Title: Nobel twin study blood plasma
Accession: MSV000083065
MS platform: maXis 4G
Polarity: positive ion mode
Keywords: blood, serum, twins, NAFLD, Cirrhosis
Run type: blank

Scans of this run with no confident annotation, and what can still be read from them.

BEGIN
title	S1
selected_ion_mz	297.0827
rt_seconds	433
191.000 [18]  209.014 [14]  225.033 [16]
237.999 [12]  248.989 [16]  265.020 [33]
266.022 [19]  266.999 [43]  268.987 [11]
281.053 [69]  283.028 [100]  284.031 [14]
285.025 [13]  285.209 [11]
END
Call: Tentative composition C12H13F3N2NaO2+. Much of the strong signal is not assigned to this ion.

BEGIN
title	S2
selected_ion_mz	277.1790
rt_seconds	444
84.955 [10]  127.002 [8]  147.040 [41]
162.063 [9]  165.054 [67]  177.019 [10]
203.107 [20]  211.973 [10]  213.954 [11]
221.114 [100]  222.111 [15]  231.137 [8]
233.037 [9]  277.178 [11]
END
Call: The ion is C17H25O3+. This scan alone may not settle the call. Much of the strong signal is not assigned to this ion.

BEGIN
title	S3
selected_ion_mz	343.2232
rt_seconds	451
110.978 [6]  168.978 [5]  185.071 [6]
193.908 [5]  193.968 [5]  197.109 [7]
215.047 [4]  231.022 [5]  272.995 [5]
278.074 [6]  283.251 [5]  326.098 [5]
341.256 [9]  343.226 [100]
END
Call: Tentative composition C20H32NaO3+. This scan alone may not settle the call.

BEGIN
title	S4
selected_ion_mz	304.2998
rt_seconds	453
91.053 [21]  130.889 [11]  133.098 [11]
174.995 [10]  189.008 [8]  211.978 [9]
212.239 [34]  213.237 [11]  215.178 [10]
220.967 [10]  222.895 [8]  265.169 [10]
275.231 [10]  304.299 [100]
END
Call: The ion is C21H38N+.

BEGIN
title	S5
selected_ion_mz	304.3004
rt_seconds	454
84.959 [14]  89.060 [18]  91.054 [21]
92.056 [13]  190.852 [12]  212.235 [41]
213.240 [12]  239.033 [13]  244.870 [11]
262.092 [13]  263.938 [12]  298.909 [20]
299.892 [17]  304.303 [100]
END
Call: Unknown.

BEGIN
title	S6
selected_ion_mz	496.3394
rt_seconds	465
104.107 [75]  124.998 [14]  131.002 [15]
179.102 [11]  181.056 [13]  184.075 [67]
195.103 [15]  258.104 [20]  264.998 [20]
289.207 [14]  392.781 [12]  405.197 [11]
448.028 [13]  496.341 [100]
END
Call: The ion is C24H51NO7P+.

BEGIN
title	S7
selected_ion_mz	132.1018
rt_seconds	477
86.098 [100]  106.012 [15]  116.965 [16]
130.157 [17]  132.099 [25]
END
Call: The ion is C6H14NO2+.

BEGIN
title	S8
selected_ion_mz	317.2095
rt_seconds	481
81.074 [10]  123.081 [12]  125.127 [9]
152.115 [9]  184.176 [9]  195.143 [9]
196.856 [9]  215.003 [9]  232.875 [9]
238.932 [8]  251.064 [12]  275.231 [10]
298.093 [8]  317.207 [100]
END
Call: Tentative composition C18H30NaO3+. This ion alone may not settle the call.

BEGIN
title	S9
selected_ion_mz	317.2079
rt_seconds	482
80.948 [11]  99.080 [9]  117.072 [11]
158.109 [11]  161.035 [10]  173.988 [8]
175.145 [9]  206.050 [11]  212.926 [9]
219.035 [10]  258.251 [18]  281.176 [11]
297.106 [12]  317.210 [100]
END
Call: Tentative composition C18H30NaO3+. This ion alone may not settle the call.

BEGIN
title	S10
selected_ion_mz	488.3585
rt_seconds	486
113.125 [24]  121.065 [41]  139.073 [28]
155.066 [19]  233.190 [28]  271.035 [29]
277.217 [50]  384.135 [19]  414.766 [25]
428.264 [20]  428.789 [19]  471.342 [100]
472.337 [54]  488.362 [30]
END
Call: The ion is C26H50NO7+. This scan alone may not settle the call.

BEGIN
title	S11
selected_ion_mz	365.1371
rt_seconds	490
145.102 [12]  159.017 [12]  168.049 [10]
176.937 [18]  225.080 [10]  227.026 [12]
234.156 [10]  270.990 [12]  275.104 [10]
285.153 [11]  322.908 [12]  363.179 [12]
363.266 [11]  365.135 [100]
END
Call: The ion is C20H22NaO5+. This ion alone may not settle the call.

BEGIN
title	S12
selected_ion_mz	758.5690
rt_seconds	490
86.095 [7]  124.999 [8] [C2H6O4P+]  138.059 [4]
184.073 [100] [C5H15NO4P+]  223.089 [3]  294.985 [3]
345.113 [3]  367.894 [4]  421.233 [5] [C20H38O7P+]
446.172 [5]  459.005 [3]  736.359 [5]
756.547 [16]  758.580 [14]
END
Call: C42H81NO8P+; most likely C42H80NO8P as [M+H]+. No structure assigned. Likely class: Glycerophospholipids.

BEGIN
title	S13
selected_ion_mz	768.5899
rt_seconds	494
86.097 [12] [C5H12N+]  131.085 [7] [C10H11+]  184.075 [100] [C12H10NO+]
185.079 [12]  287.252 [7]  312.855 [6]
315.748 [6]  334.876 [6]  368.965 [7]
540.293 [5]  543.492 [6]  679.035 [6]
734.653 [10]  768.590 [26] [precursor]
END
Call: C44H83NO7P+; most likely C44H82NO7P as [M+H]+. No structure assigned. Likely class: Glycerophospholipids.

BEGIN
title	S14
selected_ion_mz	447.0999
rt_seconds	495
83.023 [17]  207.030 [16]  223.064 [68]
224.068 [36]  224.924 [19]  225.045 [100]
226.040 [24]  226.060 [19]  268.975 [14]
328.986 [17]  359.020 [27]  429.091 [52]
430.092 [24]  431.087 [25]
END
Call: Losses from the precursor: H2O to 429.091.

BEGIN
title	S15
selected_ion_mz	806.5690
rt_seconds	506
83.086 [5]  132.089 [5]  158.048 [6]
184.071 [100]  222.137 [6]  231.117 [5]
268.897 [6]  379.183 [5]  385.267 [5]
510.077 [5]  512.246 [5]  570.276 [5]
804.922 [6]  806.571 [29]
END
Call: The ion is C46H81NO8P+.

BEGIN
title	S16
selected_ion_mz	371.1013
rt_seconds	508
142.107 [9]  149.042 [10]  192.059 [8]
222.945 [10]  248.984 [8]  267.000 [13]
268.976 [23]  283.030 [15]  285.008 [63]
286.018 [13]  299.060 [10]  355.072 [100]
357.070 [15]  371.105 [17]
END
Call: Unknown.

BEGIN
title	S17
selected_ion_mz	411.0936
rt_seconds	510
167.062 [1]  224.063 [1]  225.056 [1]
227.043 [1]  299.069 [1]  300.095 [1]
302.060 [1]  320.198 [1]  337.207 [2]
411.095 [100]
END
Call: Tentative composition C20H15F3N2NaO3+. This ion alone may not settle the call.

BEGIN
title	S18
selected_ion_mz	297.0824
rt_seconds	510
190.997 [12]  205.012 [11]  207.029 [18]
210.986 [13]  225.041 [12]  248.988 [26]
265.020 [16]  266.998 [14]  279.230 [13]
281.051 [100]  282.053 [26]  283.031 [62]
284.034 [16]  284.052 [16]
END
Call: Unknown.

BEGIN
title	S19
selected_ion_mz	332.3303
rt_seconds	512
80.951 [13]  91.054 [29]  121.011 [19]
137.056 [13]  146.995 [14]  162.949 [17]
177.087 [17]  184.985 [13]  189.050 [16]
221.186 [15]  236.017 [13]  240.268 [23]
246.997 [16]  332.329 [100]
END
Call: Likely Benzyl-dimethyl-tetradecylammonium, CCCCCCCCCCCCCC[N+](C)(C)Cc1ccccc1 or a close isomer (C23H42N, [M]+). Much of the strong signal is not assigned to this ion.

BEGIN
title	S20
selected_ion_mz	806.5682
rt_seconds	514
111.082 [5]  121.022 [5]  129.103 [6]
184.073 [100] [C5H15NO4P+]  185.082 [6]  240.094 [7]
260.863 [5]  317.689 [7]  318.747 [5]
344.158 [6]  722.565 [5]  778.786 [8]
802.548 [9]  806.567 [11] [precursor]
END
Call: Probably PC 38:6, C46H80NO8P, as [M+H]+.

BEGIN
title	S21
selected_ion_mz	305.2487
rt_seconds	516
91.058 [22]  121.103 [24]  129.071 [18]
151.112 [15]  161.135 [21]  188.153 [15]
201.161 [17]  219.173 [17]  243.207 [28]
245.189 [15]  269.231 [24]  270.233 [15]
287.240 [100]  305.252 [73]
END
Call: Unassigned.

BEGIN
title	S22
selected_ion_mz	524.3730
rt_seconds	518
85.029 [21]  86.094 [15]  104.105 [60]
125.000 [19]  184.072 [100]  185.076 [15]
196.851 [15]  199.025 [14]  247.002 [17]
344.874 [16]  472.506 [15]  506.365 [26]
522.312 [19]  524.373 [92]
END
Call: The ion is C26H55NO7P+.

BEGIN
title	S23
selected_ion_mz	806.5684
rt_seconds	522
86.097 [15] [C5H12N+]  124.999 [8] [C2H6O4P+]  146.982 [10]
184.073 [100] [C5H15NO4P+]  185.077 [9]  186.070 [6]
280.883 [6]  297.137 [4]  310.971 [4]
337.876 [5]  450.825 [5]  514.935 [5]
751.388 [5]  806.558 [13]
END
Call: Probably PC 38:6, C46H80NO8P, as [M+H]+.

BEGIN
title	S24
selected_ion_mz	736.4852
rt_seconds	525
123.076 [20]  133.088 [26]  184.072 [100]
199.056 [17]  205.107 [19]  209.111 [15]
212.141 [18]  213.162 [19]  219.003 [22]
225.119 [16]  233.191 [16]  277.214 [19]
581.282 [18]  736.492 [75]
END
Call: Not annotated.

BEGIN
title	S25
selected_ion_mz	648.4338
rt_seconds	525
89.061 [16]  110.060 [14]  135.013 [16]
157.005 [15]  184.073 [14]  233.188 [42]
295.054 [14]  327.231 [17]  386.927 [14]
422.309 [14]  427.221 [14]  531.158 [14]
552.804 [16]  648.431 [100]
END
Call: Not annotated.

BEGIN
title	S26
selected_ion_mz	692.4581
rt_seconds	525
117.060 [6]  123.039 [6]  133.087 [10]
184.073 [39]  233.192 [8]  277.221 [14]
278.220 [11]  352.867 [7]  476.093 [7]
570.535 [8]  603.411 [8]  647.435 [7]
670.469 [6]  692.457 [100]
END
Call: Losses from the precursor: CH3NO to 647.435.

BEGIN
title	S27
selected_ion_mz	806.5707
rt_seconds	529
86.096 [5] [C5H12N+]  124.035 [5]  124.999 [12] [C2H6O4P+]
136.079 [6]  146.982 [8]  163.027 [4]
184.074 [100] [C5H15NO4P+]  185.078 [11]  323.142 [4]
444.935 [4]  620.733 [4]  629.046 [4]
703.821 [4]  806.571 [15] [precursor]
END
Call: Probably PC 38:6, C46H80NO8P, as [M+H]+.

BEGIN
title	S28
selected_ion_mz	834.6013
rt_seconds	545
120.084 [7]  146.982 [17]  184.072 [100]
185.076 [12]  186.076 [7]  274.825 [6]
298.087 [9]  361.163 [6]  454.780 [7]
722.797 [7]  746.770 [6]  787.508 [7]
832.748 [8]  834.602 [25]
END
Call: The ion is C48H85NO8P+.

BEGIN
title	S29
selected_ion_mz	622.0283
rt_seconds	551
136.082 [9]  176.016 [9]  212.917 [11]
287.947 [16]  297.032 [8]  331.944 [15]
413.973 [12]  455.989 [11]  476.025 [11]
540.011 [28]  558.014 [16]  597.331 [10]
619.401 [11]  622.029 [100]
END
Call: Losses from the precursor: CH2O2 + H2O to 558.014.
